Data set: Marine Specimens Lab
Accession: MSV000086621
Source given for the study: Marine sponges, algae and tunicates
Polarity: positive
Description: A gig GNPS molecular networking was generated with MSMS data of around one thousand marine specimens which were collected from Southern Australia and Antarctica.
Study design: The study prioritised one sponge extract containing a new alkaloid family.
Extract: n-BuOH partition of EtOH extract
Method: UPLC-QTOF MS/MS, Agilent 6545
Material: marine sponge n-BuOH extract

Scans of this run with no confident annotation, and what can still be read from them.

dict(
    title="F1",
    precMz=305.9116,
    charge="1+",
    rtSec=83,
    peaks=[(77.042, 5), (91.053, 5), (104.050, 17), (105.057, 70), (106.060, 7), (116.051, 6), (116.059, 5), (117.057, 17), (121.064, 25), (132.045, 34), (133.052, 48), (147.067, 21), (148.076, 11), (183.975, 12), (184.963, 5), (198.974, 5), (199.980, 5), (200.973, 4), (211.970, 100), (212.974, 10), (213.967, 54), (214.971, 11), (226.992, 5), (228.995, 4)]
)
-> Best ion formula, uncertain: C9H10Br2NO+. Estimated probability 0.59.
Peak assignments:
m/z 91.053 C7H7+
m/z 104.050 C7H6N+
m/z 121.064 C8H9O+ (loss of CHBr2N)
m/z 148.076 C9H10NO+ (loss of Br2)
m/z 183.975 C7H7BrN+ (loss of C2H3BrO)
m/z 198.974 C8H8BrO+ (loss of CH2BrN)
m/z 211.970 C8H7BrNO+ (loss of CH3Br)

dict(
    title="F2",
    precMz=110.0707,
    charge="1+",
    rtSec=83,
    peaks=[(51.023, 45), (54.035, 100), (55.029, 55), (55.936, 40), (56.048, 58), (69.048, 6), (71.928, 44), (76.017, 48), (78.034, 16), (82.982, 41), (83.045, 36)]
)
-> Ion C5H8N3+, likely [M+H]+ of C5H7N3; structure open. Much of the strong signal is not assigned to this ion.

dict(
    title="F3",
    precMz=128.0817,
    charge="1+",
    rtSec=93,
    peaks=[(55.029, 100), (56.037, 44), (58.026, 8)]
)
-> Ion C5H10N3O+, likely [M+H]+ of C5H9N3O; structure open. Estimated probability 0.81.
Peak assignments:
m/z 55.029 C2H3N2+ (loss of C3H7NO)
Candidates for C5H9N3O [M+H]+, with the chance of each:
5-ethoxy-2,5-dihydro-1,2,4-triazine, CCOC1C=NNC=N1 (0.14)
something else (0.86)

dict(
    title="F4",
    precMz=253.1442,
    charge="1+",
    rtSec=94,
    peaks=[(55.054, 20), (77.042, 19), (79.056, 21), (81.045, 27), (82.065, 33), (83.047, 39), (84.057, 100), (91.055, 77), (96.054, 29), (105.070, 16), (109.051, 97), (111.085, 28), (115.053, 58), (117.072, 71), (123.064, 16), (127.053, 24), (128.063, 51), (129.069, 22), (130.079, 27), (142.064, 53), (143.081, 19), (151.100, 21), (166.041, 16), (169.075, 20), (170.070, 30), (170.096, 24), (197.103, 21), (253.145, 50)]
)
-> Small ions: 105.070 C8H9+, 91.055 C7H7+, 82.065 C5H8N+, 81.045 C4H5N2+, 55.054 C4H7+. Possible markers: 91.055 (benzyl or tropylium).

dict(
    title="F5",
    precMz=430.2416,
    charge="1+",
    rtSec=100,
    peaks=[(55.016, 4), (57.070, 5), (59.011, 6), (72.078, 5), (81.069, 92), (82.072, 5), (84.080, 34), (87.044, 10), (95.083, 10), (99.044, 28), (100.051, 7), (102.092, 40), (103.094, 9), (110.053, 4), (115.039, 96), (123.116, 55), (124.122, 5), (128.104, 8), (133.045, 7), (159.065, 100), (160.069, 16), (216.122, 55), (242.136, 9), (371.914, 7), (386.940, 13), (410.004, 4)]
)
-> [M+H]+ of C21H35NO8, probably COC(=O)CCC(=O)OCCN1C(C)(C)CC(OC(=O)CCC(=O)OC)CC1(C)C. Estimated probability 0.73.
Peak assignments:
m/z 57.070 C4H9+
m/z 81.069 C6H9+
m/z 84.080 C5H10N+ tetrahydropyridinium (piperidine type)
m/z 87.044 C4H7O2+
m/z 99.044 C5H7O2+
m/z 102.092 C5H12NO+
m/z 115.039 C5H7O3+
m/z 123.116 C9H15+
m/z 159.065 C7H11O4+
m/z 216.122 C10H18NO4+
m/z 242.136 C12H20NO4+ (loss of C9H16O4)
Candidates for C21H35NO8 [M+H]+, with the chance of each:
COC(=O)CCC(=O)OCCN1C(C)(C)CC(OC(=O)CCC(=O)OC)CC1(C)C (0.73)
something else (0.27)

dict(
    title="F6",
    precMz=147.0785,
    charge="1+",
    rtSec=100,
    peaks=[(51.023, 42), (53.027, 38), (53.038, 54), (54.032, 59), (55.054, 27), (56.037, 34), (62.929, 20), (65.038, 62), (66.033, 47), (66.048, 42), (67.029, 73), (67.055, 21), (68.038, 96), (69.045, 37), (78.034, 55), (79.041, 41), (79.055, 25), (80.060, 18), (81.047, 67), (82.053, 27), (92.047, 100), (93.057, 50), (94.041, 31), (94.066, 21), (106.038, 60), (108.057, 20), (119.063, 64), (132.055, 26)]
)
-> Small ions: 94.066 C6H8N+, 79.055 C6H7+, 78.034 C5H4N+, 69.045 C3H5N2+, 67.055 C5H7+, 55.054 C4H7+.

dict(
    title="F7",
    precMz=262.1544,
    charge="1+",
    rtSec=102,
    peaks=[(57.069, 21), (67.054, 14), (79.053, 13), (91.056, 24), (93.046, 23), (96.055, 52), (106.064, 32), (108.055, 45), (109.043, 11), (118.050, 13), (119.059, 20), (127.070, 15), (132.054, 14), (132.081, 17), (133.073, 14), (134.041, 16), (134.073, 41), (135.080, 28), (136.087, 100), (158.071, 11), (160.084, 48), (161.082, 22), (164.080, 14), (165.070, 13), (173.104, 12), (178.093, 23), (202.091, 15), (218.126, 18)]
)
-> Small ions: 132.081 C9H10N+, 57.069 C4H9+.

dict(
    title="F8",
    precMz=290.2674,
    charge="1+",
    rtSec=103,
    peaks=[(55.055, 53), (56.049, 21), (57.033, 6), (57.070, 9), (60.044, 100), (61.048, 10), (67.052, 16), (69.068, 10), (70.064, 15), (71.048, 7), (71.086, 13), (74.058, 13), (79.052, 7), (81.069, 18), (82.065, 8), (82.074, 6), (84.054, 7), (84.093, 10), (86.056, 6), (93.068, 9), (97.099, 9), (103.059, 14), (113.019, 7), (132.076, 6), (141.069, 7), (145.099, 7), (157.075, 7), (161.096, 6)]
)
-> Ion C16H36NO3+, likely [M+H]+ of C16H35NO3; structure open. This scan alone may not settle the call. Estimated probability 0.70.
Peak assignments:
m/z 55.055 C4H7+
m/z 56.049 C3H6N+
m/z 57.033 C3H5O+
m/z 57.070 C4H9+
m/z 60.044 C2H6NO+
m/z 69.068 C5H9+
m/z 70.064 C4H8N+
m/z 71.048 C4H7O+
m/z 71.086 C5H11+
m/z 74.058 C3H8NO+
m/z 81.069 C6H9+
m/z 82.065 C5H8N+

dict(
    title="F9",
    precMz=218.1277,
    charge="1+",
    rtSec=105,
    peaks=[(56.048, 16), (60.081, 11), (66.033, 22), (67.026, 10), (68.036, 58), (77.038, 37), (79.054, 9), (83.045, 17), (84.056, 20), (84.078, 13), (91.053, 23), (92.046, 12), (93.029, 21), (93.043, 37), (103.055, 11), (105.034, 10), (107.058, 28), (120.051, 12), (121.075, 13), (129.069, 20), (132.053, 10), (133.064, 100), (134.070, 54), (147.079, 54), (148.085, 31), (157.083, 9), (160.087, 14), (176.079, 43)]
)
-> Tentative formulas, best first: C12H16N3O+ (score 0.50, explains 60%). If right, neutral C12H15N3O, [M+H]+. Assuming C12H16N3O+: peaks explained: 160.087 C9H10N3+, 134.070 C7H8N3+, 133.064 C9H9O+, 129.069 C10H9+, 121.075 C7H9N2+, 105.034 C7H5O+, 103.055 C8H7+, 91.053 C7H7+, 84.056 C3H6N3+, 79.054 C6H7+, 77.038 C6H5+, 66.033 C4H4N+, 60.081 C3H10N+.

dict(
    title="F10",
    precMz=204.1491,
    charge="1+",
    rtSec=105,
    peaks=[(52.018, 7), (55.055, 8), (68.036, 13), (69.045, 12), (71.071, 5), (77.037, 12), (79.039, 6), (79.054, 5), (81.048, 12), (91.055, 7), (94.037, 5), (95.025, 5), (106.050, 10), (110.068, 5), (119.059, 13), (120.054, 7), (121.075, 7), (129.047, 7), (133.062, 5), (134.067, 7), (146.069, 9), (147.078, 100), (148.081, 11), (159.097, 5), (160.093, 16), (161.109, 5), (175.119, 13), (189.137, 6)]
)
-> Best ion formula, uncertain: C12H18N3+. Estimated probability 0.59.
Peak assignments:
m/z 52.018 C3H2N+ (loss of C9H16N2)
m/z 55.055 C4H7+ (loss of C8H11N3)
m/z 69.045 C3H5N2+ (loss of C9H13N)
m/z 77.037 C6H5+ (loss of C6H13N3)
m/z 79.054 C6H7+ (loss of C6H11N3)
m/z 91.055 C7H7+ (loss of C5H11N3)
m/z 119.059 C7H7N2+ (loss of C5H11N)
m/z 120.054 C6H6N3+ (loss of C6H12)
m/z 121.075 C7H9N2+ (loss of C5H9N)

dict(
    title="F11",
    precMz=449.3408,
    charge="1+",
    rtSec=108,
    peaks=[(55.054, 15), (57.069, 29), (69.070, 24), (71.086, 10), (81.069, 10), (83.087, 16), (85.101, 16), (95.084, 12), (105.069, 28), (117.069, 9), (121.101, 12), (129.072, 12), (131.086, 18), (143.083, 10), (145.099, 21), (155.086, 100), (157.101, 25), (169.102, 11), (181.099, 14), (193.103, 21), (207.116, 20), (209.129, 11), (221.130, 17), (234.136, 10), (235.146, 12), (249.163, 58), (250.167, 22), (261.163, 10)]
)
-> Small ions: 169.102 C13H13+, 155.086 C12H11+, 131.086 C10H11+, 121.101 C9H13+, 85.101 C6H13+, 71.086 C5H11+, 69.070 C5H9+, 57.069 C4H9+, 55.054 C4H7+.

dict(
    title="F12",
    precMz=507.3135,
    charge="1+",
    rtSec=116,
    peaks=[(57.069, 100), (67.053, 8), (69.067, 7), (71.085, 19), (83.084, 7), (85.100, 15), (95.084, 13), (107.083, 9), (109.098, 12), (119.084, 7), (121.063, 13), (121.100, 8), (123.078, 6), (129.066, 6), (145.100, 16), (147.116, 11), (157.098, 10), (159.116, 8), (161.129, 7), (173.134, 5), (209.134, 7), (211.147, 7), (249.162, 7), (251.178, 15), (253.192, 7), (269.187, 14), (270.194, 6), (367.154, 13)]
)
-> Small ions: 85.100 C6H13+, 83.084 C6H11+, 71.085 C5H11+, 57.069 C4H9+.

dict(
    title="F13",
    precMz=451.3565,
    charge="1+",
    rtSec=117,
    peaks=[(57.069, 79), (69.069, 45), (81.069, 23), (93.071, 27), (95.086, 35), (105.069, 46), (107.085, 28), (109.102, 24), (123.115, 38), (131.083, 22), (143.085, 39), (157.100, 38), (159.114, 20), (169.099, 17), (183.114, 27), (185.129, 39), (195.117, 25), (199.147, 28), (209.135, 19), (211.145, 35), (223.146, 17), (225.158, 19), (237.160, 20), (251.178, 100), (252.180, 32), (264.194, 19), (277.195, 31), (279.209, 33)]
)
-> Small ions: 109.102 C8H13+, 95.086 C7H11+, 93.071 C7H9+, 69.069 C5H9+, 57.069 C4H9+.

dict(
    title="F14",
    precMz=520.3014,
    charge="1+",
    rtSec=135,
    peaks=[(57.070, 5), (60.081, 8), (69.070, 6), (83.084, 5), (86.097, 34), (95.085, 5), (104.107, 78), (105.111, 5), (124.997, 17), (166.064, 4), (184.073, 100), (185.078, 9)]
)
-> Tentatively the lipid LPC 17:3;O (C25H46NO8P, [M+H]+). Estimated probability 0.62.
Peak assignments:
m/z 57.070 C4H9+
m/z 60.081 C3H10N+
m/z 69.070 C5H9+
m/z 83.084 C6H11+
m/z 86.097 C5H12N+
m/z 95.085 C7H11+
m/z 104.107 C5H14NO+
m/z 184.073 C5H15NO4P+

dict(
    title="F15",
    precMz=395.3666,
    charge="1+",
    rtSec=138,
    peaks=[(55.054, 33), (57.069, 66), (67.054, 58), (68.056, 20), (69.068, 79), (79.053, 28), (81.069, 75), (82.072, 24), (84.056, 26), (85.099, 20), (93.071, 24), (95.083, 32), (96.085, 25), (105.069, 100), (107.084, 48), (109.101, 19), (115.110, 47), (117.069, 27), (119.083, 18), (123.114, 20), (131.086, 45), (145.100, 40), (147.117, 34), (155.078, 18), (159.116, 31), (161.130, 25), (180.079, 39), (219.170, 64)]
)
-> Ion C29H47+, likely [M+H-2H2O]+ of C29H50O2; structure open. This scan alone may not settle the call. Estimated probability 0.79.
Peak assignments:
m/z 55.054 C4H7+
m/z 57.069 C4H9+
m/z 67.054 C5H7+
m/z 69.068 C5H9+
m/z 79.053 C6H7+
m/z 81.069 C6H9+
m/z 93.071 C7H9+
m/z 105.069 C8H9+
m/z 109.101 C8H13+
m/z 117.069 C9H9+
m/z 131.086 C10H11+
m/z 145.100 C11H13+
m/z 147.117 C11H15+
m/z 159.116 C12H15+

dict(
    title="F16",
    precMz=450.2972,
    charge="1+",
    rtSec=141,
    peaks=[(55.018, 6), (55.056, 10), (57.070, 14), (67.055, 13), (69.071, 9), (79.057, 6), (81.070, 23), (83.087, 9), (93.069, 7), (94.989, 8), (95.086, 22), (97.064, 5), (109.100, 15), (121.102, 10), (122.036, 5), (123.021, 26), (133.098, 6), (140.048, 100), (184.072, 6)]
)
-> Tentative formulas, best first: C22H45NO6P+ (score 0.39, explains 88%). Small ions: 121.102 C9H13+, 95.086 C7H11+, 83.087 C6H11+, 81.070 C6H9+, 69.071 C5H9+, 67.055 C5H7+, 57.070 C4H9+, 55.018 C3H3O+.

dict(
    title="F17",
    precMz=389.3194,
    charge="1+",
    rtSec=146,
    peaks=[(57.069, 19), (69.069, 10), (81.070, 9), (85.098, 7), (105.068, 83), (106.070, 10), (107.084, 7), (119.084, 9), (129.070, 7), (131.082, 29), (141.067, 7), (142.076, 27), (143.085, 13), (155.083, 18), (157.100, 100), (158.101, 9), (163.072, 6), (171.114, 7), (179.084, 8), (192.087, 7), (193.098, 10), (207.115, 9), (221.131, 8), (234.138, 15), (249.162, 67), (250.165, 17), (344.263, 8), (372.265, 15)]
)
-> Tentative formulas, best first: C29H41+ (score 0.67, explains 61%). Assuming C29H41+: assigned ions: 249.162 C19H21+, 221.131 C17H17+, 207.115 C16H15+, 179.084 C14H11+, 157.100 C12H13+, 143.085 C11H11+, 129.070 C10H9+, 107.084 C8H11+, 105.068 C8H9+, 81.070 C6H9+, 69.069 C5H9+, 57.069 C4H9+.

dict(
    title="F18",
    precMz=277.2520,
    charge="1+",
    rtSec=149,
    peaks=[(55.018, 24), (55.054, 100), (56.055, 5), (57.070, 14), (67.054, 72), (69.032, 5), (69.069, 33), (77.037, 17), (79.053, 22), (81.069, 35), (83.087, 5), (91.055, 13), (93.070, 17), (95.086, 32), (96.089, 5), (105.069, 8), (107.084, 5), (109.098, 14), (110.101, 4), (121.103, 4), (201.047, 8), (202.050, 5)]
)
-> Best ion formula, uncertain: C19H33O+. Estimated probability 0.53.
Peak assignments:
m/z 55.018 C3H3O+
m/z 55.054 C4H7+
m/z 57.070 C4H9+
m/z 67.054 C5H7+
m/z 69.032 C4H5O+
m/z 69.069 C5H9+
m/z 77.037 C6H5+
m/z 79.053 C6H7+ (loss of C13H26O)
m/z 81.069 C6H9+ (loss of C13H24O)
m/z 83.087 C6H11+ (loss of C13H22O)
m/z 91.055 C7H7+ (loss of C12H26O)
m/z 93.070 C7H9+ (loss of C12H24O)
m/z 95.086 C7H11+ (loss of C12H22O)
m/z 105.069 C8H9+ (loss of C11H24O)
m/z 107.084 C8H11+ (loss of C11H22O)

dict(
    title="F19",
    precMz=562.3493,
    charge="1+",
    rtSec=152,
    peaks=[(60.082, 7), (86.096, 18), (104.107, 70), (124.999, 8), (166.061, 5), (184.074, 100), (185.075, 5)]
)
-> Likely the lipid PC 20:2 (C28H52NO8P, [M+H]+). Estimated probability 0.83.
Peak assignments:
m/z 60.082 C3H10N+
m/z 86.096 C5H12N+
m/z 104.107 C5H14NO+
m/z 124.999 C2H6O4P+
m/z 184.074 C5H15NO4P+
